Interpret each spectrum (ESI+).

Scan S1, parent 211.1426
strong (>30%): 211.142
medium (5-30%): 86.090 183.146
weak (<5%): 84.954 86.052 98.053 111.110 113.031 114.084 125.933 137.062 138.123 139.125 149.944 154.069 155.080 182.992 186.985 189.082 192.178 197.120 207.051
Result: Composition C11H19N2O2+; not identified further. This scan alone may not settle the call. Eluted at 186 s.

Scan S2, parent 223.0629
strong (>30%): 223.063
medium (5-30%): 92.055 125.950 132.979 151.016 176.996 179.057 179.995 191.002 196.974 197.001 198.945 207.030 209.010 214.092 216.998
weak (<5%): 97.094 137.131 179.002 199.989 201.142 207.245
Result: Reads as siloxane background ion. This scan alone may not settle the call. (p = 0.93). Eluted at 200 s.

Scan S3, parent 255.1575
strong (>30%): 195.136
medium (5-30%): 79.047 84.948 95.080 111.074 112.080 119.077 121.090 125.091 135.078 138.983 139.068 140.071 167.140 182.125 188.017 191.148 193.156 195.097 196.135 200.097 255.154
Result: Composition C14H23O4+; not identified further. This scan alone may not settle the call. Much of the strong signal is not assigned to this ion. Eluted at 202 s.

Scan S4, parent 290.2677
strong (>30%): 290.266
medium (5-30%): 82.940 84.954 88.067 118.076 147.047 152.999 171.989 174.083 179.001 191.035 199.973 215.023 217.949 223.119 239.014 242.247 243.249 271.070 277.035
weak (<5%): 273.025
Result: Ion formula probably C16H36NO3+. This scan alone may not settle the call. Eluted at 206 s.

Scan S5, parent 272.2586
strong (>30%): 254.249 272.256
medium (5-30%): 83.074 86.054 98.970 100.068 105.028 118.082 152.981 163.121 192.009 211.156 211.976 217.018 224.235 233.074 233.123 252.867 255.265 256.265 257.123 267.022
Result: Composition C16H34NO2+; not identified further. Eluted at 208 s.

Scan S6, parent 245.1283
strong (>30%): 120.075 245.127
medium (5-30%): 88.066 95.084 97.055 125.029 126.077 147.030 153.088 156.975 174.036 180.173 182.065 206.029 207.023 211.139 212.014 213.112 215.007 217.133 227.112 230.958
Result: Ion formula probably C14H17N2O2+. Eluted at 212 s.

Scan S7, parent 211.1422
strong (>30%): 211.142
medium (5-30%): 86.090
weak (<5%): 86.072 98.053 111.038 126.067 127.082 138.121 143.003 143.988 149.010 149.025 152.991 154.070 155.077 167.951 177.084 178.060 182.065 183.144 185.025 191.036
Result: Composition C11H19N2O2+; not identified further. This scan alone may not settle the call. Eluted at 219 s.

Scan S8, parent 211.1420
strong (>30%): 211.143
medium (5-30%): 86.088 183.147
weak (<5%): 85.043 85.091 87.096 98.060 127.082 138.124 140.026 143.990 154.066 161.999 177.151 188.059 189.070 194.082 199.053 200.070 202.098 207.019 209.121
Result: Mass differences fit CO to 183.147. Eluted at 240 s.

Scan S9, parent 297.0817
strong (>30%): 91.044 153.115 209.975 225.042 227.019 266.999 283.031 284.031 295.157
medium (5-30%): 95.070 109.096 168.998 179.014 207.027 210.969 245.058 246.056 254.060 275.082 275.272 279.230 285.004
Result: Ion formula probably C12H13F3N2NaO2+. This scan alone may not settle the call. Much of the strong signal is not assigned to this ion. Eluted at 254 s.

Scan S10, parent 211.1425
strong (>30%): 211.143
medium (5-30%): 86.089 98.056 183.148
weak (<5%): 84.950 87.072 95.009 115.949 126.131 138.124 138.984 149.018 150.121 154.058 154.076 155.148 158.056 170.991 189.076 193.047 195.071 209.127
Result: Composition C11H19N2O2+; not identified further. This scan alone may not settle the call. Eluted at 271 s.

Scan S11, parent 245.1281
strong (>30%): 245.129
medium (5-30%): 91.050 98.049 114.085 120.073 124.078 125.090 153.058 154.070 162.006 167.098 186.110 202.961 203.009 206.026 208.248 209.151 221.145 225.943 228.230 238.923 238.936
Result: Likely formula C14H16N2O2 ([M+H]+, ion C14H17N2O2+). Eluted at 287 s.

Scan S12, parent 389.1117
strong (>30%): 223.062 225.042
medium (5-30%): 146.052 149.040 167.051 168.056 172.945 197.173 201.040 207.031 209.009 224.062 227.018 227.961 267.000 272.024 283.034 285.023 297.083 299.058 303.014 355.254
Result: Ion formula probably C20H16F3N2O3+. This scan alone may not settle the call. (p = 0.84). Eluted at 307 s.
Fragment ions: 168.056 = C12H8O+•; 225.042 = C13H7NO3+•

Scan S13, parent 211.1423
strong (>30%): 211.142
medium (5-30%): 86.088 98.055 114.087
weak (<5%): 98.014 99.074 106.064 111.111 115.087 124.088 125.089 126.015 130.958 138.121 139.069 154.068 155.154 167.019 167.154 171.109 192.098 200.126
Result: Not annotated. Eluted at 313 s.

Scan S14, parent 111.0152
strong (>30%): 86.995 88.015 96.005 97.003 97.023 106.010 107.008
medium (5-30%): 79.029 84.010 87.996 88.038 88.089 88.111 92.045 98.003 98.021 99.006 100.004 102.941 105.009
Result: No confident match or formula. Eluted at 338 s.

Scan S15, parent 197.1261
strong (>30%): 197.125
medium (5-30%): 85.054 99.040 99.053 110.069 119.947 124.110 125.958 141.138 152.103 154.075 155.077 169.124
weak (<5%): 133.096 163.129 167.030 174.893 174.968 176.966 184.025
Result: Ion formula probably C8H18N2NaO2+. This scan alone may not settle the call. Eluted at 352 s.

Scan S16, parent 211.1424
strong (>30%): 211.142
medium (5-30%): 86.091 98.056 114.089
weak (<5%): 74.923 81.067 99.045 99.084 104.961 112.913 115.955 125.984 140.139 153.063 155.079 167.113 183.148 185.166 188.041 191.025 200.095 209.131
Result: Composition C11H19N2O2+; not identified further. This scan alone may not settle the call. Eluted at 355 s.

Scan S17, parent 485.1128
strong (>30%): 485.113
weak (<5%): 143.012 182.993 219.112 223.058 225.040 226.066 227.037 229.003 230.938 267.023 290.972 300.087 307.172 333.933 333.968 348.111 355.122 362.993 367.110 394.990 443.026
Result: Ion formula probably C23H21F3N2NaO3S+. This ion alone may not settle the call. Eluted at 355 s.

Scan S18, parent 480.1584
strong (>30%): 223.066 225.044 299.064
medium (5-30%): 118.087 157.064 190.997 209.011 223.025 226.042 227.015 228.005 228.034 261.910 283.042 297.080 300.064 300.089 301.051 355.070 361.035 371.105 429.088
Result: Ion formula probably C23H25F3N3O3S+. This ion alone may not settle the call. (p = 0.53). Eluted at 356 s.
Fragment ions: 118.087 = C5H12NO2+; 157.064 = C11H9O+; 283.042 = C16H11O3S+ (C7H14F3N3 lost); 355.070 = C16H14F3N2O2S+ (C7H11NO lost); 371.105 = C22H18F3S+ (CH7N3O3 lost)

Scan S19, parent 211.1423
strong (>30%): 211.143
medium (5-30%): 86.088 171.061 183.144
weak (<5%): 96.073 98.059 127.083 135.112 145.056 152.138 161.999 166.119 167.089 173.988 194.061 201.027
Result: Composition C11H19N2O2+; not identified further. This scan alone may not settle the call. Eluted at 388 s.

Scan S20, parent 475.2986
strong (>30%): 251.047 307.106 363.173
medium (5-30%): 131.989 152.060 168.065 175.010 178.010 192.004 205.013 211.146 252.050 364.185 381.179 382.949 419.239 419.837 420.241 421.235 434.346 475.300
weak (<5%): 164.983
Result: Tentatively bis(2,4-ditert-butylphenyl) hydrogen phosphate, CC(C)(C)c1ccc(OP(=O)(O)Oc2ccc(C(C)(C)C)cc2C(C)(C)C)c(C(C)(C)C)c1 (C28H43O4P, [M+H]+). This scan alone may not settle the call. (p = 0.53). Eluted at 396 s.
Fragment ions: 307.106 = C16H20O4P+ (C12H24 lost); 363.173 = C20H28O4P+ (C8H16 lost); 475.300 = C28H44O4P+ precursor
Possible structures for C28H43O4P [M+H]+ (probability): bis(2,4-ditert-butylphenyl) hydrogen phosphate, CC(C)(C)c1ccc(OP(=O)(O)Oc2ccc(C(C)(C)C)cc2C(C)(C)C)c(C(C)(C)C)c1 53%; bis(3,5-ditert-butylphenyl) hydrogen phosphate, CC(C)(C)c1cc(OP(=O)(O)Oc2cc(C(C)(C)C)cc(C(C)(C)C)c2)cc(C(C)(C)C)c1 3%; none of these 44%

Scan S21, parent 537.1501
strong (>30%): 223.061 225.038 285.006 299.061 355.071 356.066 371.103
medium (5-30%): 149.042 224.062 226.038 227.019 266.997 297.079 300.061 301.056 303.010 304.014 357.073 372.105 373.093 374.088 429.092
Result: Reads as siloxane background ion. (p = 0.95). Eluted at 402 s.

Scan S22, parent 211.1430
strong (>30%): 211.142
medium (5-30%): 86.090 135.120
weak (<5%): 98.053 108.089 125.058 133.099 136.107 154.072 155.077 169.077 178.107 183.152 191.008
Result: Composition C11H19N2O2+; not identified further. This scan alone may not settle the call. Eluted at 420 s.

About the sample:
Instrument: maXis
Run details: method: C18 reverse phase, positive ESI, maXis Impact HD; run type: blank
Data set: HMP cultures full set
